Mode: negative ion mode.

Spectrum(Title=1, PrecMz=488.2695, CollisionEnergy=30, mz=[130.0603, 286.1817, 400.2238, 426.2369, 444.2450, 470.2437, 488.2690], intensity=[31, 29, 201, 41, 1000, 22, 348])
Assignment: Best ion formula, uncertain: C23H43N3O4PS-. This ion alone may not settle the call. Elutes at 243 s.

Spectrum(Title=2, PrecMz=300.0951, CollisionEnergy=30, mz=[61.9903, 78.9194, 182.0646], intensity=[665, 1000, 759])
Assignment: The ion is C10H14N5O6-. This ion alone may not settle the call. Much of the strong signal is not assigned to this ion. The spectrum may be mixed. Elutes at 257 s.

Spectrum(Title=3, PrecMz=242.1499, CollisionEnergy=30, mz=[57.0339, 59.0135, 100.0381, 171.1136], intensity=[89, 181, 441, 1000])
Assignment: Fragments: 171.1136 C8H15N2O2-, 59.0135 C2H3O2-. Best ion formula, uncertain: C11H20N3O3-. Elutes at 266 s.

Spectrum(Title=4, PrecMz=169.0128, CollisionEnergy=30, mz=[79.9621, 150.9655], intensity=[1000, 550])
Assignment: Best ion formula, uncertain: C5H6NaO5-. This ion alone may not settle the call. Much of the strong signal is not assigned to this ion. Elutes at 268 s.

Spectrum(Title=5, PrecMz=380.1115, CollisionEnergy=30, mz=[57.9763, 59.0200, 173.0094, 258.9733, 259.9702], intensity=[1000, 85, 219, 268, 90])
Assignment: Ranked ion formulas (unconfirmed): C13H22N3O8S- 0.10. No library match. Elutes at 268 s.

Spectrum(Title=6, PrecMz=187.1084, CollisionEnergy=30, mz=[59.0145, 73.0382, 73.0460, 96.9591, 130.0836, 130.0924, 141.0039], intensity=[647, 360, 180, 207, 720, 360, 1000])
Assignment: Best ion formula, uncertain: C8H15N2O3-. A better scan would help confirm this. Much of the strong signal is not assigned to this ion. Elutes at 272 s.

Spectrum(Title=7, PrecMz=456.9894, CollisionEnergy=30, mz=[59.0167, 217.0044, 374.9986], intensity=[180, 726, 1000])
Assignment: Reads as metal adduct ion. Elutes at 273 s.

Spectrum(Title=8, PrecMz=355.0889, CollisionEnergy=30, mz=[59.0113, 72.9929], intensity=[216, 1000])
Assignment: Best ion formula, uncertain: C12H19O12-. This ion alone may not settle the call. The spectrum may be mixed. Elutes at 283 s.

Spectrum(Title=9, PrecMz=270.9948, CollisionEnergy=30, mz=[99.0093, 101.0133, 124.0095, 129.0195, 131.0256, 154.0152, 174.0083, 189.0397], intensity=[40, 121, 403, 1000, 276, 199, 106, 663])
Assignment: Best ion formula, uncertain: C7H9O9S-. What was isolated is the M+2 isotope of that ion. Elutes at 284 s.

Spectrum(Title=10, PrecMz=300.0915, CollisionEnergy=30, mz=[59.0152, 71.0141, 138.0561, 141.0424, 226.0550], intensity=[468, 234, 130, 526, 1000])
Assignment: Low-mass fragments fit 71.0141 C3H3O2-, 59.0152 C2H3O2-. Ranked ion formulas (unconfirmed): C13H18NO5S- 0.10. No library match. Elutes at 287 s.

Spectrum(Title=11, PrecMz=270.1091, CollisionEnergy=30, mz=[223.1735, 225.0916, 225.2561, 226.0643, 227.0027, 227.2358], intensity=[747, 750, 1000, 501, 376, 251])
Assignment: Best ion formula, uncertain: C11H16N3O5-. This ion alone may not settle the call. Much of the strong signal is not assigned to this ion. Elutes at 289 s.

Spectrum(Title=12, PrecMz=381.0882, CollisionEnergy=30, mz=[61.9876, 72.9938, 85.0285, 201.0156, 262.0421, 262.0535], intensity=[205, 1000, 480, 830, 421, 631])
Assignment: Low-mass fragments fit 72.9938 C2HO3-. No formula scored well. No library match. Elutes at 289 s.

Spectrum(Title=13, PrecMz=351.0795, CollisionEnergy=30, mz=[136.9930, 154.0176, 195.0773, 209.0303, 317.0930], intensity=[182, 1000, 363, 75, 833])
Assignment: Mass differences fit H2S to 317.0930. Ranked ion formulas (unconfirmed): C19H15N2O3S- 0.41. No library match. Elutes at 290 s.

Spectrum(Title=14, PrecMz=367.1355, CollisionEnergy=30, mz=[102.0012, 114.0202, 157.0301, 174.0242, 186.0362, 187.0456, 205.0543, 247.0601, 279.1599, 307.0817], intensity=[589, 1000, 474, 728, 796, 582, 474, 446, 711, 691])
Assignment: Low-mass fragments fit 114.0202 C4H4NO3-. No formula scored well. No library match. The spectrum may be mixed. Elutes at 296 s.

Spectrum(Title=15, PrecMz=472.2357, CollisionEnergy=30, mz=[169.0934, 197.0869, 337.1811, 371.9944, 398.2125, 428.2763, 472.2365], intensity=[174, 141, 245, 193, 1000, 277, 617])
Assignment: Ranked ion formulas (unconfirmed): C23H38NO7S- 0.15. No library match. Elutes at 296 s.

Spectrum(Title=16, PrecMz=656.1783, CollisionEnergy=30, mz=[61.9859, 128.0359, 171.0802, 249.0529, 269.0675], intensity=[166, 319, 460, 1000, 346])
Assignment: Ranked ion formulas (unconfirmed): C21H39NO20P- 0.15. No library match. The spectrum may be mixed. Elutes at 298 s.

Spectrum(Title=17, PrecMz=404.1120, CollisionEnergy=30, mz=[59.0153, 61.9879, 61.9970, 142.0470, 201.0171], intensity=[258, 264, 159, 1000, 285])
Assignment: Low-mass fragments fit 59.0153 C2H3O2-. Ranked ion formulas (unconfirmed): C21H20F2NO3S- 0.09. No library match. Elutes at 299 s.

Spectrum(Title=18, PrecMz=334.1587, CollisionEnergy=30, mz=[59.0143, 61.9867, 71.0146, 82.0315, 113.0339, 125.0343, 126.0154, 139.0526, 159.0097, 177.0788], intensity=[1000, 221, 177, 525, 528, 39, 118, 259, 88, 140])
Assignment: Low-mass fragments fit 71.0146 C3H3O2-, 59.0143 C2H3O2-. No formula scored well. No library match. Elutes at 300 s.

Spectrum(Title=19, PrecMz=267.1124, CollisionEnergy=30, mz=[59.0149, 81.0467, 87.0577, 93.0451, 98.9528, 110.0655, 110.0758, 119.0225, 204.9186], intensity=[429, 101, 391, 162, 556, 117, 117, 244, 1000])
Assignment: Low-mass fragments fit 87.0577 C3H7N2O-, 81.0467 C4H5N2-, 59.0149 C2H3O2-. No formula scored well. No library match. Elutes at 301 s.

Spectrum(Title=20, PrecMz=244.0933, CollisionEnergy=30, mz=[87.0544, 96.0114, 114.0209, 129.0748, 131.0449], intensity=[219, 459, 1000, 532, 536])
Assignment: Main product ions: 131.0449 C4H7N2O3-, 114.0209 C4H4NO3-. Best ion formula, uncertain: C9H14N3O5-. Elutes at 303 s.
Structure candidates for C9H15N3O5 [M-H]-, most likely first: Hydroxyprolyl-Asparagine, NC(=O)CC(NC(=O)C1CC(O)CN1)C(=O)O, p=0.30; not listed, p=0.70

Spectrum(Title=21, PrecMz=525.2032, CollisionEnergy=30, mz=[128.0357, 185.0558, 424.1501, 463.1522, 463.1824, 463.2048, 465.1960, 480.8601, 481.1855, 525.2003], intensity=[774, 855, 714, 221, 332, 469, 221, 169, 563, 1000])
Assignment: Low-mass fragments fit 128.0357 C5H6NO3-. No formula scored well. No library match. Elutes at 305 s.

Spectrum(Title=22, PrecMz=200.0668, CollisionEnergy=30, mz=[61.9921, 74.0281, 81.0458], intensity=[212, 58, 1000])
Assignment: Best ion formula, uncertain: C7H10N3O4-. The spectrum may be mixed. Elutes at 309 s.

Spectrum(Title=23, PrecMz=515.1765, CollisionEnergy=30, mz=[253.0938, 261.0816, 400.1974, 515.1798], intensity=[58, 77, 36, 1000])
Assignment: Assigned ions: 261.0816 C7H17O10-, 253.0938 C9H17O8-. Best ion formula, uncertain: C23H31O13-. Elutes at 311 s.

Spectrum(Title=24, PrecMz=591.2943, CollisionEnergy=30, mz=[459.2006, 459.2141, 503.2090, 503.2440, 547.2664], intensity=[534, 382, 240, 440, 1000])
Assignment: Ranked ion formulas (unconfirmed): C35H43O8- 0.36. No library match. Elutes at 311 s.

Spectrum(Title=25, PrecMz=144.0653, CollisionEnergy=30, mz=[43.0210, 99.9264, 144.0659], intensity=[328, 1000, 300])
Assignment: Best ion formula, uncertain: C6H10NO3-. A better scan would help confirm this. Much of the strong signal is not assigned to this ion. Elutes at 312 s.

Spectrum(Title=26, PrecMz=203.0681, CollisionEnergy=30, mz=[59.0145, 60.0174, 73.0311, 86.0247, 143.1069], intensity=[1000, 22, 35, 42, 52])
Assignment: Low-mass fragments fit 59.0145 C2H3O2-. Ranked ion formulas (unconfirmed): C7H11N2O5- 0.11. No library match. The spectrum may be mixed. Elutes at 316 s.

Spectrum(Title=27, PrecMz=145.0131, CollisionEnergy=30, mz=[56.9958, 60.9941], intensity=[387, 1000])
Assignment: Likely formula C5H6O5 ([M-H]-, ion C5H5O5-). Elutes at 318 s.

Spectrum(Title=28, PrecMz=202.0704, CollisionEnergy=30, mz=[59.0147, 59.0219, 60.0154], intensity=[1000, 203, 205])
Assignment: Best ion formula, uncertain: C8H12NO5-. The spectrum may be mixed. Elutes at 320 s.

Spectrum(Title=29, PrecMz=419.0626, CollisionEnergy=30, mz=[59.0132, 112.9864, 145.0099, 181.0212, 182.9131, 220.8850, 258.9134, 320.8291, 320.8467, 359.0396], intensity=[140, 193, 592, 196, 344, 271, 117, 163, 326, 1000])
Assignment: Mass differences fit C2H4O2 to 359.0396. Low-mass fragments fit 59.0132 C2H3O2-. No formula scored well. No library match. Elutes at 321 s.

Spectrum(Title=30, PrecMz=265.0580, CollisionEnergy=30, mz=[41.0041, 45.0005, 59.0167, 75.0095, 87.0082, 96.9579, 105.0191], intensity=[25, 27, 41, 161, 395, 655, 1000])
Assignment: Low-mass fragments fit 105.0191 C3H5O4-, 87.0082 C3H3O3-, 75.0095 C2H3O3-. No formula scored well. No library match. The spectrum may be mixed. Elutes at 333 s.

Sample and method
Mass spectrometer: ABI Sciex 6600 TripleTOF
Study design: Two symbiotic corals, the stony coral Galaxea fascicularis and the soft coral Clavularia inflata, were exposed to acute heat stress (33 °C for 72 h) or kept at 27 °C. Whole holobiont metabolomes were compared to identify lineage-specific thermal responses.
Method: HILIC, negative mode
Run type: pooled QC
Sample: chromatography: HILIC; ACQUITY UPLC BEH Amide (100 x 2.1mm,1.7um); sample source: holobiont; material: Holobiont
Data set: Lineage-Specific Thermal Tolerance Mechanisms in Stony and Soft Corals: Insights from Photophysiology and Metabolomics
